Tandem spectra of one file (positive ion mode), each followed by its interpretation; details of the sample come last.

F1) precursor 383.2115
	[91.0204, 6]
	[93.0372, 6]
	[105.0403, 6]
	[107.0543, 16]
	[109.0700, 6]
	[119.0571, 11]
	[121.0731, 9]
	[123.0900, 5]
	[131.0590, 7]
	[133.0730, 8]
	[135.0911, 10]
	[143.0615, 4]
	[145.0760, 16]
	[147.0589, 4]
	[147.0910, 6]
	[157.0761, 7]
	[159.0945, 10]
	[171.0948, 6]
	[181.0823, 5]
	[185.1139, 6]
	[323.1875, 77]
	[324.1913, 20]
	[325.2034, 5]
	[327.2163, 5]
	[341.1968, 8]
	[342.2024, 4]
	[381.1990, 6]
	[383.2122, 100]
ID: Low-mass fragments fit 157.0761 C10H9N2+, 145.0760 C9H9N2+. No formula scored well. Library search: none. Observed at 361 s.

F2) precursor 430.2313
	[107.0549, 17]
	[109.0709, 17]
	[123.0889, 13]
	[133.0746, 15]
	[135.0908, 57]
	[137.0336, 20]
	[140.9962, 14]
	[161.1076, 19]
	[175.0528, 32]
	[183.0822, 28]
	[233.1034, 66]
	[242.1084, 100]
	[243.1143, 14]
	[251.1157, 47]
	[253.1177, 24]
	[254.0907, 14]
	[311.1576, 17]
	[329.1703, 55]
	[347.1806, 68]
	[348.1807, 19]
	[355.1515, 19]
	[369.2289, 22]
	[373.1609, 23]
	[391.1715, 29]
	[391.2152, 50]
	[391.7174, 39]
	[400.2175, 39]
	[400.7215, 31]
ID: Low-mass fragments fit 161.1076 C10H13N2+. No formula scored well. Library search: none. Observed at 360 s.

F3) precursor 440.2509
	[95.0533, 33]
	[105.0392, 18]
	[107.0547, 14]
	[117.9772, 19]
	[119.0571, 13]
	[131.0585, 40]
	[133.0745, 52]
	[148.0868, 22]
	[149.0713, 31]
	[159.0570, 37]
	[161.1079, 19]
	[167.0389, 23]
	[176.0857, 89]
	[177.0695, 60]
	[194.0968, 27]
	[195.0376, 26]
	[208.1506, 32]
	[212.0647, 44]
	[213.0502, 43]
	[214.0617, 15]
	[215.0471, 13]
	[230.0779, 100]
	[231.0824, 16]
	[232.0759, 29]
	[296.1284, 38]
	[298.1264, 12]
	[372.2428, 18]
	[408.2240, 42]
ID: Precursor loses CH4O to 408.2240. Low-mass fragments fit 148.0868 C8H10N3+. No formula scored well. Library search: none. Observed at 381 s.

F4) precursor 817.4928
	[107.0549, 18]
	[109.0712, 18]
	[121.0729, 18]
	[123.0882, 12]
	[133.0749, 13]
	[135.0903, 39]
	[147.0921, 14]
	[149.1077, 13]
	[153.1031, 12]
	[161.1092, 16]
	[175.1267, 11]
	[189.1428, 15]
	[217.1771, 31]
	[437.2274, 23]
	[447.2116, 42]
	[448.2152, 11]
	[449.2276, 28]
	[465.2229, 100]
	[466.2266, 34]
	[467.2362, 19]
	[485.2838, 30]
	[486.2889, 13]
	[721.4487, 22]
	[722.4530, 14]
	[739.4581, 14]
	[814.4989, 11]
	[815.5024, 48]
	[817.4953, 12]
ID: Low-mass fragments fit 149.1077 C9H13N2+, 147.0921 C9H11N2+. No formula scored well. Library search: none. Observed at 397 s.

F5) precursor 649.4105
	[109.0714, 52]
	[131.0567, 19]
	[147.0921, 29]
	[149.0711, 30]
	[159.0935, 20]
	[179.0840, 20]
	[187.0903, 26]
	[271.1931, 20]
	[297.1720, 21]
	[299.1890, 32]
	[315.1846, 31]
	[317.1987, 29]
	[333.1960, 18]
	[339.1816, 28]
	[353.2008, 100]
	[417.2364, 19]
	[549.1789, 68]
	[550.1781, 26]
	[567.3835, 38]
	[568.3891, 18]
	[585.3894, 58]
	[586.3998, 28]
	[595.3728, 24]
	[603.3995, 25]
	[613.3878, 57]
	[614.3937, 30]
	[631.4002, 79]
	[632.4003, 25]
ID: Ion formula probably C40H57O7+. This scan alone may not settle the call. Much of the strong signal is not assigned to this ion. Observed at 386 s.

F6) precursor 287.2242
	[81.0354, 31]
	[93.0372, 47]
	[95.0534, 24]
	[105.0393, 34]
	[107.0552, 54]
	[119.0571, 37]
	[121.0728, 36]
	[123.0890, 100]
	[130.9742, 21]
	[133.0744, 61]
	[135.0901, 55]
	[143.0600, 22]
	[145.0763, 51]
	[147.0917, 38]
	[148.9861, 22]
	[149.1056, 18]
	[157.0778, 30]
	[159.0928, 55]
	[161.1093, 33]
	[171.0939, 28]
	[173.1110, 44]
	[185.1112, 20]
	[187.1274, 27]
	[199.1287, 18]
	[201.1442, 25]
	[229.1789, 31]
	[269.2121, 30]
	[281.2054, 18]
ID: Precursor loses H2O to 269.2121. Low-mass fragments fit 147.0917 C9H11N2+, 145.0763 C9H9N2+, 143.0600 C9H7N2+. No formula scored well. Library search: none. Observed at 393 s.

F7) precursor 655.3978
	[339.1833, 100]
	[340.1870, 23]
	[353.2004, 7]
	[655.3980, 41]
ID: The ion is C40H56NaO6+. Observed at 369 s.

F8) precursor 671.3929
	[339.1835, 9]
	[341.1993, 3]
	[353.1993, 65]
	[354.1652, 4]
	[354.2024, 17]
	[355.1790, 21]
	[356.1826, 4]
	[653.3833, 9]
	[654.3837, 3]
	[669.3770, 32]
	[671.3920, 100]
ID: Ion formula probably C40H56NaO7+. This ion alone may not settle the call. Observed at 371 s.

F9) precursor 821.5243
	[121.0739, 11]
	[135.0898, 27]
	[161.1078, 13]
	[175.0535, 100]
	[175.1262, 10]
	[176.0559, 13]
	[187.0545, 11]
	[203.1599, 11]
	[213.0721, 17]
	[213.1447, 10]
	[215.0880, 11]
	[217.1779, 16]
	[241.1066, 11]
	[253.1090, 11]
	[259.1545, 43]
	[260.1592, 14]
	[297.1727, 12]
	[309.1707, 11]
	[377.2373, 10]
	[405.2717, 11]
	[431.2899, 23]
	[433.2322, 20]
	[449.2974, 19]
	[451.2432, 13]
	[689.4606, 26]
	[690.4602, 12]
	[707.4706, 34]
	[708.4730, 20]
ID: Low-mass fragments fit 161.1078 C10H13N2+. No formula scored well. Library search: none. Observed at 363 s.

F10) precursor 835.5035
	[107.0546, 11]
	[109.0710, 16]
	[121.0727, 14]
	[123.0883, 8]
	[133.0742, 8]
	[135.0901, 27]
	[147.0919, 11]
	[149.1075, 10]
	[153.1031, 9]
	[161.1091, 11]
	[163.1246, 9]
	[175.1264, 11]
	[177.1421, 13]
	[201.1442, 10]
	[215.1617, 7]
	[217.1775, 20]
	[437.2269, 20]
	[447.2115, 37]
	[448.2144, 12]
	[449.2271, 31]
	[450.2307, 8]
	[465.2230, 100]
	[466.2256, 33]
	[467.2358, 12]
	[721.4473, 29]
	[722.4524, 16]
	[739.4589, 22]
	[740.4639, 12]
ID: Low-mass fragments fit 149.1075 C9H13N2+, 147.0919 C9H11N2+. No formula scored well. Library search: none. Observed at 398 s.

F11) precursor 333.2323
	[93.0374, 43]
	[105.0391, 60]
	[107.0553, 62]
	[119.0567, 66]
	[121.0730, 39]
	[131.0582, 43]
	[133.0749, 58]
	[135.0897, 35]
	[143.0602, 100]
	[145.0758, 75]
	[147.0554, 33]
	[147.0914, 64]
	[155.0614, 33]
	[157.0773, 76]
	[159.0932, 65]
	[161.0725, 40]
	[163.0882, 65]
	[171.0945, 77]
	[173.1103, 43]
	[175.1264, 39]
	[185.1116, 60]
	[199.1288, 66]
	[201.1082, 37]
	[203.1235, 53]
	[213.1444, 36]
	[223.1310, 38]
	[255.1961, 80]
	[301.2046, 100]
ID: Precursor loses CH4O to 301.2046. Low-mass fragments fit 147.0914 C9H11N2+, 145.0758 C9H9N2+, 143.0602 C9H7N2+. No formula scored well. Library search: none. Observed at 398 s.

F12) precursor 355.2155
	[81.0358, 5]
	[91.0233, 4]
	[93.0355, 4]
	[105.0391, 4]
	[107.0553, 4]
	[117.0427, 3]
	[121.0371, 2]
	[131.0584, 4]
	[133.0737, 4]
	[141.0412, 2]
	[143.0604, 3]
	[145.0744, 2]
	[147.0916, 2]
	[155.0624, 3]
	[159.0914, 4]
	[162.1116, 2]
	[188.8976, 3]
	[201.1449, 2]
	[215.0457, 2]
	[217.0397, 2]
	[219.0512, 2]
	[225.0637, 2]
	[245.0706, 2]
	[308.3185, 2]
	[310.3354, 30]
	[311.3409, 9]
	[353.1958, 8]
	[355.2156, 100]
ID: Low-mass fragments fit 159.0914 C10H11N2+, 147.0916 C9H11N2+, 143.0604 C9H7N2+. No formula scored well. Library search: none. Observed at 400 s.

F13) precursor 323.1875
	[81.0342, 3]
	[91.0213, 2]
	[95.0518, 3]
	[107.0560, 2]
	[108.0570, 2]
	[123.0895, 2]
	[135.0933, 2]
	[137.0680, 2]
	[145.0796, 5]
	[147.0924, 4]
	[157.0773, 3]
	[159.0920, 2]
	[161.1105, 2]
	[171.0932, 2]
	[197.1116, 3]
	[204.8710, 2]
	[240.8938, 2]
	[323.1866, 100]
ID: Ion formula probably C19H23N4O+. Observed at 388 s.

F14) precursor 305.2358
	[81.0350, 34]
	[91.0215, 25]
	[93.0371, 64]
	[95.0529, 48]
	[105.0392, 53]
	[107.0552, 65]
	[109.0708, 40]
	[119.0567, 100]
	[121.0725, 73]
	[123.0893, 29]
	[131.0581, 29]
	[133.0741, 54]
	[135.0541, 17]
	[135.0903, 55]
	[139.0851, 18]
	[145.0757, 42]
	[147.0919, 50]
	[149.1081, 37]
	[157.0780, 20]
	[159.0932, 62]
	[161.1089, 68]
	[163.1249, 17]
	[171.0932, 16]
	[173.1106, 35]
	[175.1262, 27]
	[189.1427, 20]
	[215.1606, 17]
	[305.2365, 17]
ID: Low-mass fragments fit 147.0919 C9H11N2+. No formula scored well. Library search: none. Observed at 368 s.

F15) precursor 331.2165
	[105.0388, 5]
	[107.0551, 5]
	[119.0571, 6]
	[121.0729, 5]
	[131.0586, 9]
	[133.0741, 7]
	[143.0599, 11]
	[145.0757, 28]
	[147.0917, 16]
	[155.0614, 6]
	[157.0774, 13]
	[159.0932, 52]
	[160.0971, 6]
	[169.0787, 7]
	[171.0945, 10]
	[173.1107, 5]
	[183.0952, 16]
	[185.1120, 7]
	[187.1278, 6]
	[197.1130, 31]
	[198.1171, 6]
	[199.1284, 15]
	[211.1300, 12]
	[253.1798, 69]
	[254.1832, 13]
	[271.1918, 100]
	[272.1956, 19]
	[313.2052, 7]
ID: Low-mass fragments fit 147.0917 C9H11N2+, 145.0757 C9H9N2+, 143.0599 C9H7N2+. No formula scored well. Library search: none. Observed at 370 s.

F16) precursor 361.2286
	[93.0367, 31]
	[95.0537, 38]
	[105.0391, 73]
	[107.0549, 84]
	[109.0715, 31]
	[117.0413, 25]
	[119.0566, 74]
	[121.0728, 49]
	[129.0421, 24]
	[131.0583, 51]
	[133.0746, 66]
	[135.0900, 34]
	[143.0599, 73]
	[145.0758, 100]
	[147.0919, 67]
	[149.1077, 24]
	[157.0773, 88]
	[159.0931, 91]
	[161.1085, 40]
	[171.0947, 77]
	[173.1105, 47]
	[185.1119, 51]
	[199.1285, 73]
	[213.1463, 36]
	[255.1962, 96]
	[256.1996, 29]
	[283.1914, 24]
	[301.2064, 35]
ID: Precursor loses C2H4O2 to 301.2064. Low-mass fragments fit 149.1077 C9H13N2+, 147.0919 C9H11N2+, 145.0758 C9H9N2+, 143.0599 C9H7N2+. No formula scored well. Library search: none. Observed at 361 s.

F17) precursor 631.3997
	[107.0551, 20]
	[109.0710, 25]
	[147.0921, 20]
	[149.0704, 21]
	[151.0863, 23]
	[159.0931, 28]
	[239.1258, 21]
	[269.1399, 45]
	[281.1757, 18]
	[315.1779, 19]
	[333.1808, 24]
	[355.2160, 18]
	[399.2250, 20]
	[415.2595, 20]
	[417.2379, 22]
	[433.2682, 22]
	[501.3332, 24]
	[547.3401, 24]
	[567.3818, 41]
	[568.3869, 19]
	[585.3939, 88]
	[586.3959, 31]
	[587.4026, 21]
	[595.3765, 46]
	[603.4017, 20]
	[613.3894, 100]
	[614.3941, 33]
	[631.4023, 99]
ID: Ion formula probably C40H55O6+. This ion alone may not settle the call. Observed at 377 s.

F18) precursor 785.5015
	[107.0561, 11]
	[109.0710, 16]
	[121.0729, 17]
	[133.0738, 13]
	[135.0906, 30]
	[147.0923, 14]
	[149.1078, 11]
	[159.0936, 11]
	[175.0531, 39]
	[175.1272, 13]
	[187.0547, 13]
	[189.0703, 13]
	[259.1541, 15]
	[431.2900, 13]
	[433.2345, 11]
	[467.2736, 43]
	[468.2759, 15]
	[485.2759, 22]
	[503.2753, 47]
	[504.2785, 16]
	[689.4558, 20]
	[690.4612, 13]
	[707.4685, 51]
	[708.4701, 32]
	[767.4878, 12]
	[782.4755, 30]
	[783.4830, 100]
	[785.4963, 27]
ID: Low-mass fragments fit 149.1078 C9H13N2+. No formula scored well. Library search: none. Observed at 362 s.

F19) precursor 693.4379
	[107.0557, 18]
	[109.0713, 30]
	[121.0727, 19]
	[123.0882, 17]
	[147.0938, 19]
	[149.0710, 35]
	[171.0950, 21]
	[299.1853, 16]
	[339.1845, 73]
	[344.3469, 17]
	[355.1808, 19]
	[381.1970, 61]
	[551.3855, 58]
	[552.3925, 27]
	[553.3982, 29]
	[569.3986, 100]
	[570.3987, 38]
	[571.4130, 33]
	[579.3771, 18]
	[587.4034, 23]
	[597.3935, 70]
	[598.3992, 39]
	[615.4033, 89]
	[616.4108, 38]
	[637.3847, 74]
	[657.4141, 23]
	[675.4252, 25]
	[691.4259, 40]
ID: C42H61O8+; most likely C42H60O8 as [M+H]+. No structure assigned. Observed at 406 s.

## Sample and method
Organism: Lobophytum sp.
Instrument: maXis
Material: soft coral extract
Title: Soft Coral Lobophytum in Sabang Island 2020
Keywords: Soft Coral, Diterpene, Cembranoids
